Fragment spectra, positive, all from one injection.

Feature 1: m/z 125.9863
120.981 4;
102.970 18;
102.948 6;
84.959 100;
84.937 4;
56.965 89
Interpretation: Reads as calcium adduct ion (CaC3H4NO2+). Confidence 0.65. Retention time: 38 s.

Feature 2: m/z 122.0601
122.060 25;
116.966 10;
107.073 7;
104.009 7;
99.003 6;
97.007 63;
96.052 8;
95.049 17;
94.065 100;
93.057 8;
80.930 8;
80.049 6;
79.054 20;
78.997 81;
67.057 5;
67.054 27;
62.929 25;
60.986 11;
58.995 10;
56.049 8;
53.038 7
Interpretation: Ion formula probably C7H8NO+. A better scan would help confirm this. Retention time: 56 s.

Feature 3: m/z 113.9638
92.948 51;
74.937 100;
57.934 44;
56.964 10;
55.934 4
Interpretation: Reads as inorganic or metal-containing ion. Confidence 0.80. Retention time: 40 s.

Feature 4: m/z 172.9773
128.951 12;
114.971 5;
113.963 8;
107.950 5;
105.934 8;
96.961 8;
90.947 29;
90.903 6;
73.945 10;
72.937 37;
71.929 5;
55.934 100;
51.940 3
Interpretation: Reads as inorganic or metal-containing ion. Confidence 0.80. Retention time: 38 s.

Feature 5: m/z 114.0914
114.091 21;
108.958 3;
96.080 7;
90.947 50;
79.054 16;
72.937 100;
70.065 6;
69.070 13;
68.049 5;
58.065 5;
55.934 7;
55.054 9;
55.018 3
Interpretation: Ion formula C6H12NO+; adduct and structure open. Some main peaks are unassigned, so the spectrum may be mixed. Retention time: 53 s.

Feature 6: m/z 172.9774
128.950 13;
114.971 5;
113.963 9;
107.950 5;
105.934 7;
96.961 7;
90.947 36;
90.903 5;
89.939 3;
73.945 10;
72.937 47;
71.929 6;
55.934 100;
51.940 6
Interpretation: Reads as inorganic or metal-containing ion. Confidence 0.80. Retention time: 41 s.

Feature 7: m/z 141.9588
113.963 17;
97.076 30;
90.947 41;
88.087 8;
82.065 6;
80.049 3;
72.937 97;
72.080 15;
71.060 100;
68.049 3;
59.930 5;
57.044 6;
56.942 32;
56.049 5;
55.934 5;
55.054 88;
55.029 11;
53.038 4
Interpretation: Reads as inorganic or metal-containing ion. A better scan would help confirm this. Confidence 0.78. Retention time: 44 s.

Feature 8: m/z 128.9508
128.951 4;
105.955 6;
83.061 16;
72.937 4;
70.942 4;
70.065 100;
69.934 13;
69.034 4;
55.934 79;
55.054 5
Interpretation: Reads as iron adduct ion (FeC2H3NO2+). A better scan would help confirm this. Confidence 0.95. Retention time: 50 s.

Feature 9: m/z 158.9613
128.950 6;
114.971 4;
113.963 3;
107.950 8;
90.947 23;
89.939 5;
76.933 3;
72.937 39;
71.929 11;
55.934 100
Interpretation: Reads as inorganic or metal-containing ion. Confidence 0.80. Retention time: 53 s.

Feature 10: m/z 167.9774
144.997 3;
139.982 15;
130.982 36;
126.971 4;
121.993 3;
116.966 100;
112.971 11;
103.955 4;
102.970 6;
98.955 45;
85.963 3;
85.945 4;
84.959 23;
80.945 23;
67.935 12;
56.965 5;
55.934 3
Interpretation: Reads as inorganic or metal-containing ion. Confidence 0.80. Retention time: 40 s.

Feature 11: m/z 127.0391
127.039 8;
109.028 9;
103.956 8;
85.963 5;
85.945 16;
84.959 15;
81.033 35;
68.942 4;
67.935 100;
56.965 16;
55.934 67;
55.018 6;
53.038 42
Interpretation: Ion formula C6H7O3+; adduct and structure open. Some main peaks are unassigned, so the spectrum may be mixed. Retention time: 40 s.

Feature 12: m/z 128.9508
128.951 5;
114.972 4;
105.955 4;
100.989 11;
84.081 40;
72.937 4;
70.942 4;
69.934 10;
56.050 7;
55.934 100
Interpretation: Reads as iron adduct ion (FeC2H3NO2+). Confidence 0.97. Retention time: 53 s.

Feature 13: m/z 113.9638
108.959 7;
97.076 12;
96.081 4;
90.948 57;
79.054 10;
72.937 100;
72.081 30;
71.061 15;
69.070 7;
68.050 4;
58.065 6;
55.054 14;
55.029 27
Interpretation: Reads as iron adduct ion (FeC2H4NO+). A better scan would help confirm this. Confidence 0.95. Retention time: 44 s.

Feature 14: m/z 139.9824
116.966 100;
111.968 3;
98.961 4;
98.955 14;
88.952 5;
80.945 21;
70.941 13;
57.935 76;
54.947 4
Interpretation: Reads as inorganic or metal-containing ion. Confidence 0.80. Retention time: 40 s.

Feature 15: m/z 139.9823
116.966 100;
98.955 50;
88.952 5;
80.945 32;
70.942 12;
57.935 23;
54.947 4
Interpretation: Reads as inorganic or metal-containing ion. Confidence 0.80. Retention time: 37 s.

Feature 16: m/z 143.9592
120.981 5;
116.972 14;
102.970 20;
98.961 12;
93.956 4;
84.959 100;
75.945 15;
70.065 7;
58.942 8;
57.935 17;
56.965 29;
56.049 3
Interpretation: Reads as inorganic or metal-containing ion. Confidence 0.80. Retention time: 44 s.

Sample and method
Organism: Piper fimbriulatum
Study design: Test dataset for a metabolomics workshop on feature-based molecular networking. Extracts of three Piper species were analysed by untargeted LC-MS/MS with blanks and system suitability runs.
Sample metadata: method: Orbitrap ID-X, LC-MS/MS
Title: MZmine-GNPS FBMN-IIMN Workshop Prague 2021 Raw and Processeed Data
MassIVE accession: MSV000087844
